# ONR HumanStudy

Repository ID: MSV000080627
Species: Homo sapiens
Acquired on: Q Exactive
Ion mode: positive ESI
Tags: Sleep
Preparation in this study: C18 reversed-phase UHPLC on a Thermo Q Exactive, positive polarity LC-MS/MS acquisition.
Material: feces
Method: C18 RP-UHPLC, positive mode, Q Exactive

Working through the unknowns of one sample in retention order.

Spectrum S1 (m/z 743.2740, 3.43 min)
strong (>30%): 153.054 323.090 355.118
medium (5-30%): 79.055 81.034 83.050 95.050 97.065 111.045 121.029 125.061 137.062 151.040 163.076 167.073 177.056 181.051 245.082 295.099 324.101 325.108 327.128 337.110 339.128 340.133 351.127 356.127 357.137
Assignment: By mass alone: 111.045 C6H7O2+, 79.055 C6H7+.

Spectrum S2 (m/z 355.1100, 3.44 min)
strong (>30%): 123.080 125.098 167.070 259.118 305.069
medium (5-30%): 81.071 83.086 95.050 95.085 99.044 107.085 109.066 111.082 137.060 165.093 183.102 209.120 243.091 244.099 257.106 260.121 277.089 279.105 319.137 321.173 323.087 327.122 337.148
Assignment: Ion C14H19N4O5S+, likely [M+H]+ of C14H18N4O5S; structure open. A better scan would help confirm this.

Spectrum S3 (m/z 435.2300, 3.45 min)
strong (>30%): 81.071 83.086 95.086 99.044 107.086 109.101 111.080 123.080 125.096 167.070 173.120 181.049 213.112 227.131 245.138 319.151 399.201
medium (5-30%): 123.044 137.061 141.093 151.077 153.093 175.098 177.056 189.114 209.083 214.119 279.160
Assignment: Tentative composition C26H36KO3+. Another ion of the same compound would help confirm this.

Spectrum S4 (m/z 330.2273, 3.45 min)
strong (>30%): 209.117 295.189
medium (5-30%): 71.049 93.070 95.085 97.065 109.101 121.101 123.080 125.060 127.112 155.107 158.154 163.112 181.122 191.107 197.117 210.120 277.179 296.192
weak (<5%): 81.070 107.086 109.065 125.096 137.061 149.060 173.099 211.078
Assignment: Losses from the precursor: H2O + NH3 to 295.189. Ion C17H32NO5+, likely [M+NH4]+ of C17H28O5; structure open. Much of the strong signal is not assigned to this ion.

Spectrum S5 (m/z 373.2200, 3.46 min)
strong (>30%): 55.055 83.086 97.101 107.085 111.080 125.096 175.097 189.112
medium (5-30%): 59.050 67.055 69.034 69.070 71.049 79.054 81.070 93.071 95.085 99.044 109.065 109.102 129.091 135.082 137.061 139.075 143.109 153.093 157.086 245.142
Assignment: Tentative composition C19H33O7+.

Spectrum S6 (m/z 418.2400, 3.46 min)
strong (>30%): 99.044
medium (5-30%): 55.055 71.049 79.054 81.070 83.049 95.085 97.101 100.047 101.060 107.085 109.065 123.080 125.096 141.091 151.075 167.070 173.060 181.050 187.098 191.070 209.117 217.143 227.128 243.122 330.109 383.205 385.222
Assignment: Losses from the precursor: H2O + NH3 to 383.205. Ion C20H36NO8+, likely [M+NH4]+ of C20H32O8; structure open. A better scan would help confirm this.

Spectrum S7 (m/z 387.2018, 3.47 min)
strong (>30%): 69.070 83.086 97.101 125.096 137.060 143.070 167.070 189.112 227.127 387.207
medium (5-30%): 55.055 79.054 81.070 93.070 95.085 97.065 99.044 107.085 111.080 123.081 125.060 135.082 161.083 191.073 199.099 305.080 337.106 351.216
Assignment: Ion C19H31O8+, likely [M+H]+ of C19H30O8; structure open.

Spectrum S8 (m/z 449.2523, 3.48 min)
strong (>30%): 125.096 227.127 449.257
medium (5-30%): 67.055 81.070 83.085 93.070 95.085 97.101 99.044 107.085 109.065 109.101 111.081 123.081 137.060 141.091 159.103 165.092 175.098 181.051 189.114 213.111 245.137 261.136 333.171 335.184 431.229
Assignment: By mass alone: 97.101 C7H13+, 83.085 C6H11+, 81.070 C6H9+. Tentative formulas, best first: C25H37O7+ (score 0.41, explains 89%).

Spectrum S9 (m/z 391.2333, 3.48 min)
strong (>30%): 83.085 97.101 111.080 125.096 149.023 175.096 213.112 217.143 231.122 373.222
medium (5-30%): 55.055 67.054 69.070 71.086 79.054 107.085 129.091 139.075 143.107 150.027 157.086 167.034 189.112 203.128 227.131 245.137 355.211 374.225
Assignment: Losses from the precursor: H2O to 373.222, 2 H2O to 355.211. Tentative composition C19H35O8+.

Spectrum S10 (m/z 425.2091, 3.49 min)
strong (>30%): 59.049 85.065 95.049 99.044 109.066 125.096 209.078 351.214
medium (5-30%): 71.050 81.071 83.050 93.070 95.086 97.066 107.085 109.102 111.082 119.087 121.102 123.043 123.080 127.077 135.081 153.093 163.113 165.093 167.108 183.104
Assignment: By mass alone: 109.066 C7H9O+, 81.071 C6H9+, 59.049 C3H7O+.

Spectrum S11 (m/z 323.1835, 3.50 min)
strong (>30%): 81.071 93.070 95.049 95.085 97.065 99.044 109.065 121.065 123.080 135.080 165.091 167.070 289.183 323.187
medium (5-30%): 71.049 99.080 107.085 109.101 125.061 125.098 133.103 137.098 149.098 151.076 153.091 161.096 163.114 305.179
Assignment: Tentative composition C18H27O5+. A better scan would help confirm this.

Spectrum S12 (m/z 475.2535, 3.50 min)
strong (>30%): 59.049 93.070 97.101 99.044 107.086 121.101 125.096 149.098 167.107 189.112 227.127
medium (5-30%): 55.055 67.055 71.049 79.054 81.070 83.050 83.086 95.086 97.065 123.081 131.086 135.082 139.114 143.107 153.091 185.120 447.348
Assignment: By mass alone: 107.086 C8H11+, 97.101 C7H13+, 93.070 C7H9+. Tentative formulas, best first: C23H39O10+ (score 0.39, explains 94%).

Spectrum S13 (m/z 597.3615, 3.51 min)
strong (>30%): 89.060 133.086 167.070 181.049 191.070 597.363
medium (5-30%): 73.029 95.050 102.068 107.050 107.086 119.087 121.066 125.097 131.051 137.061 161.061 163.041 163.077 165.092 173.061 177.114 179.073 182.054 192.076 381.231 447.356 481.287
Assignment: By mass alone: 107.086 C8H11+, 89.060 C4H9O2+, 73.029 C3H5O2+.

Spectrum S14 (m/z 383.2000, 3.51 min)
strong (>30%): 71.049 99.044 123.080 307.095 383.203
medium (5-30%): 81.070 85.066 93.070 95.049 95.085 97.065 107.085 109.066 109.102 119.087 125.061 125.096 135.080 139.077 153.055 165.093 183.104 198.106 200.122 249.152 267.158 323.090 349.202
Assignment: By mass alone: 109.102 C8H13+, 109.066 C7H9O+, 81.070 C6H9+.

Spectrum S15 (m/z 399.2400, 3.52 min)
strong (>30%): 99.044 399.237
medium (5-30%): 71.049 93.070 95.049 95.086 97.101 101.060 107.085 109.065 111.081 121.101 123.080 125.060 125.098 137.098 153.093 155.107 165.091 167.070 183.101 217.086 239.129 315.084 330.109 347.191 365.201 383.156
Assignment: Tentative composition C21H35O7+. A better scan would help confirm this.
